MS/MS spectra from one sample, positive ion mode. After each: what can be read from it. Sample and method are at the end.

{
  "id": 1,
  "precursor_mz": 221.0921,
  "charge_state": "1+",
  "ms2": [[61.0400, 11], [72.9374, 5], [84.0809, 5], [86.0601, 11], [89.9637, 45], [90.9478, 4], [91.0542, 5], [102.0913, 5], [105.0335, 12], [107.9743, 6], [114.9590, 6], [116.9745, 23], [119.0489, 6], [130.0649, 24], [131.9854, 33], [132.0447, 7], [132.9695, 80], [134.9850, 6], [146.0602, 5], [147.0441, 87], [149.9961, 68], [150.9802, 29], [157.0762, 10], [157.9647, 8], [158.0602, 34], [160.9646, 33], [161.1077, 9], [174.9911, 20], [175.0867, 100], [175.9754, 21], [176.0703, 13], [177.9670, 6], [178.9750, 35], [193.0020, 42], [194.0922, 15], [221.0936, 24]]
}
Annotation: Ion C11H13N2O3+, likely [M+H]+ of C11H12N2O3; structure open. Much of the strong signal is not assigned to this ion. Retention 126 s.

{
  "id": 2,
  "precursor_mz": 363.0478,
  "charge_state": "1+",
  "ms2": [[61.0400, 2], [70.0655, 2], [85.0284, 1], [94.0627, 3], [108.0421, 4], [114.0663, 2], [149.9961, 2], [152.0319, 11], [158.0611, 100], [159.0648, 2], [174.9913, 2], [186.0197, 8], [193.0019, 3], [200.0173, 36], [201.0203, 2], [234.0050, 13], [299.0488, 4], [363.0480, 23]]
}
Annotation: Likely Thujan-3-ol, CC(=O)NC(CSC(S)=NCCCC[S+](C)[O-])C(=O)O (C11H20N2O4S3, [M+Na]+). Retention 127 s.
Chance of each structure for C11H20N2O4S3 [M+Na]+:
Thujan-3-ol, CC(=O)NC(CSC(S)=NCCCC[S+](C)[O-])C(=O)O: 0.74
something else: 0.26
Peaks:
152.0319 C5H7NNaO3+
158.0611 C5H13NNaOS+
186.0197 C5H9NNaO3S+
200.0173 C6H11NNaOS2+
234.0050 C6H13NNaOS3+
299.0488 C10H16N2NaO3S2+ (loss of CH4OS)
363.0480 C11H20N2NaO4S3+ (precursor)

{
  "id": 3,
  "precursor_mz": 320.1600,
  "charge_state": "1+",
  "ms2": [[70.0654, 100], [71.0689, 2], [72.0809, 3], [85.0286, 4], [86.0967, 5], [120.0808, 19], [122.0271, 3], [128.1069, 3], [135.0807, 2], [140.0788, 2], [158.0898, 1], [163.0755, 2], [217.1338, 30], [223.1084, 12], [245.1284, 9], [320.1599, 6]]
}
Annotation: Likely Pro-Phe-Gly, O=C(O)CNC(=O)C(Cc1ccccc1)NC(=O)C1CCCN1 or a close isomer (C16H21N3O4, [M+H]+). Class: Polypeptides. Retention 127 s.
Chance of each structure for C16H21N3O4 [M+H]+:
Pro-Phe-Gly, O=C(O)CNC(=O)C(Cc1ccccc1)NC(=O)C1CCCN1: 0.78
something else: 0.22
Peaks:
70.0654 C4H8N+
86.0967 C5H12N+
120.0808 C8H10N+
217.1338 C13H17N2O+
223.1084 C11H15N2O3+ (loss of C5H7NO)
245.1284 C14H17N2O2+ (loss of C2H5NO2)
320.1599 C16H22N3O4+ (precursor)

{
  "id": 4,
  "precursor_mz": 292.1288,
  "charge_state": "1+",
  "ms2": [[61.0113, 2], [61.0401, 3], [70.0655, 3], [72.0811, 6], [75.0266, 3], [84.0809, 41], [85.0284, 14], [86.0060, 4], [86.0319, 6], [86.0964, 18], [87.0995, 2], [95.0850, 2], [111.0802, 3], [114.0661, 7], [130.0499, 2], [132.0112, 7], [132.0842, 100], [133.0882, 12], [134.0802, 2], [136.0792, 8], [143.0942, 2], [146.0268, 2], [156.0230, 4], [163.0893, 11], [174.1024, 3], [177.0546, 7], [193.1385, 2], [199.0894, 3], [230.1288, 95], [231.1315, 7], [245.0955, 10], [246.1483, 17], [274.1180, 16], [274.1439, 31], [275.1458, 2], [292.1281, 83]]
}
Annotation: Ion C14H18N3O4+, likely [M+H]+ of C14H17N3O4; structure open. A better scan would help confirm this. Retention 127 s.
Peaks:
72.0811 C4H10N+
84.0809 C5H10N+
85.0284 C4H5O2+
86.0964 C5H12N+
114.0661 C4H8N3O+
177.0546 C10H9O3+
230.1288 C13H16N3O+ (loss of CH2O3)
274.1180 C14H16N3O3+ (loss of H2O)
292.1281 C14H18N3O4+ (precursor)

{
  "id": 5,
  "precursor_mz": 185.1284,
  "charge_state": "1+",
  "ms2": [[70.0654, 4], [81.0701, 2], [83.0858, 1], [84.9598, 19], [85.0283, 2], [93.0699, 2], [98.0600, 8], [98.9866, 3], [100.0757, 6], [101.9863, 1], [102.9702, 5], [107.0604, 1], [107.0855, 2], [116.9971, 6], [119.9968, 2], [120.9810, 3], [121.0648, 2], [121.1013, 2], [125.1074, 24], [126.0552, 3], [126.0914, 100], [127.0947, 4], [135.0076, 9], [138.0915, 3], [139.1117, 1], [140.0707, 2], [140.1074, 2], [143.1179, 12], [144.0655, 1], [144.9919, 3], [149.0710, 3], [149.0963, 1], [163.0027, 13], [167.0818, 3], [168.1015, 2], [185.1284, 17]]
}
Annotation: Ion C9H17N2O2+, likely [M+H]+ of C9H16N2O2; structure open. Retention 128 s.
Chance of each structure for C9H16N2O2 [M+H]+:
N-[3-(2-oxopyrrolidin-1-yl)propyl]acetamide, CC(=O)NCCCN1CCCC1=O: 0.46
something else: 0.54
Peaks:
98.0600 C5H8NO+ (loss of C4H9NO)
100.0757 C5H10NO+ (loss of C4H7NO)
125.1074 C7H13N2+ (loss of C2H4O2)
126.0914 C7H12NO+ (loss of C2H5NO)
143.1179 C7H15N2O+ (loss of C2H2O)
185.1284 C9H17N2O2+ (precursor)

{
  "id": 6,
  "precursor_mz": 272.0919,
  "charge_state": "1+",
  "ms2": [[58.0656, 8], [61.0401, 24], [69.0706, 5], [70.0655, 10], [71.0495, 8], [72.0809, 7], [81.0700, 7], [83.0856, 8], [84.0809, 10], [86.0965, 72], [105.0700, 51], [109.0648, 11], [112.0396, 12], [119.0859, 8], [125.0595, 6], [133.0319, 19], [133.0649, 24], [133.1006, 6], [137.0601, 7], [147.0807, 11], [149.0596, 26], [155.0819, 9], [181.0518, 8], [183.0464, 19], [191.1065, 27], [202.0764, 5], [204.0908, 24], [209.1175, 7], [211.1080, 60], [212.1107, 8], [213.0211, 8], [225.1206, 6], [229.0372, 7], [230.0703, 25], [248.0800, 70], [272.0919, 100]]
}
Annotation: Ion C10H19NNaO4S+, likely [M+Na]+ of C10H19NO4S; structure open. Another ion of the same compound would help confirm this. Retention 128 s.
Peaks:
58.0656 C3H8N+
69.0706 C5H9+
70.0655 C4H8N+
71.0495 C4H7O+
72.0809 C4H10N+
81.0700 C6H9+
83.0856 C6H11+
84.0809 C5H10N+
86.0965 C5H12N+
105.0700 C8H9+
109.0648 C7H9O+
112.0396 C5H6NO2+
119.0859 C9H11+
125.0595 C7H9O2+
133.0319 C5H9O2S+
133.0649 C9H9O+
133.1006 C10H13+
137.0601 C8H9O2+
147.0807 C10H11O+
149.0596 C9H9O2+
181.0518 C6H13O4S+ (loss of C4H6NNa)
183.0464 C9H11O2S+ (loss of CH8NNaO2)
272.0919 C10H19NNaO4S+ (precursor)

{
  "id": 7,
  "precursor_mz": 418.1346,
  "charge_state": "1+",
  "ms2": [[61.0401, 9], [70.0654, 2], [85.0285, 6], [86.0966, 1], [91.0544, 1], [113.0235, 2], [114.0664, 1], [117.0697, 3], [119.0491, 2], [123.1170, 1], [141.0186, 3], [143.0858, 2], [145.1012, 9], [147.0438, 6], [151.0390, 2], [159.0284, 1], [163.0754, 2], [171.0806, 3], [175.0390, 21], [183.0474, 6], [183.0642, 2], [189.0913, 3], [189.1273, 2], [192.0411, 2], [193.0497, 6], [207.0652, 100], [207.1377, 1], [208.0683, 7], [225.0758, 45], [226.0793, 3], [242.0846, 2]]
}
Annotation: Tentatively Sinapic acid glucuronide, COc1cc(C=CC(=O)O)cc(OC)c1OC1OC(C(=O)O)C(O)C(O)C1O or a related isomer (C17H20O11, [M+NH4]+). Retention 129 s.
Chance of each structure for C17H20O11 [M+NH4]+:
Sinapic acid glucuronide, COc1cc(C=CC(=O)O)cc(OC)c1OC1OC(C(=O)O)C(O)C(O)C1O: 0.11
something else: 0.89
Peaks:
85.0285 C4H5O2+
145.1012 C11H13+
147.0438 C9H7O2+
175.0390 C10H7O3+
193.0497 C10H9O4+
207.0652 C11H11O4+
225.0758 C11H13O5+

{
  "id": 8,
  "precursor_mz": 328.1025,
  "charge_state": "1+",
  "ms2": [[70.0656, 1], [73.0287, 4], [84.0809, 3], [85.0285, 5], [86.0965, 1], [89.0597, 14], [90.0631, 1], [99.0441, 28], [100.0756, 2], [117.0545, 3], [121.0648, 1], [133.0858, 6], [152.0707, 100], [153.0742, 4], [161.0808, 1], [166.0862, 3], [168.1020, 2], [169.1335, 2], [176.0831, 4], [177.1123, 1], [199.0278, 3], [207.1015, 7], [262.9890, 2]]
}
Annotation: Likely Acetaminophen glucuronide, CC(=O)Nc1ccc(OC2OC(C(=O)O)C(O)C(O)C2O)cc1 or a close isomer (C14H17NO8, [M+H]+). Retention 130 s.
Chance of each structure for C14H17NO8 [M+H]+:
Acetaminophen glucuronide, CC(=O)Nc1ccc(OC2OC(C(=O)O)C(O)C(O)C2O)cc1: 0.71
CC(=O)Nc1ccccc1OC1OC(C(=O)O)C(O)C(O)C1O: 0.04
CC(=O)Nc1ccc(OC(=O)C2OC(O)C(O)C(O)C2O)cc1: 0.03
something else: 0.22
Peaks:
85.0285 C4H5O2+
89.0597 C4H9O2+
99.0441 C5H7O2+
133.0858 C6H13O3+
152.0707 C8H10NO2+
207.1015 C12H15O3+

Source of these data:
Sample origin: Homo sapiens
Mass spectrometer: Q Exactive
Preparation in this study: Urine analyzed by C18 reversed-phase UHPLC on a Q Exactive mass spectrometer in positive ionization mode.
Method: C18 RP-UHPLC positive mode, Q Exactive
Clinical group: healthy
Material: urine
Data set: SEED Grants - - Urine
Tags: GNPS, Urine, SEED Grants, Metabolomics
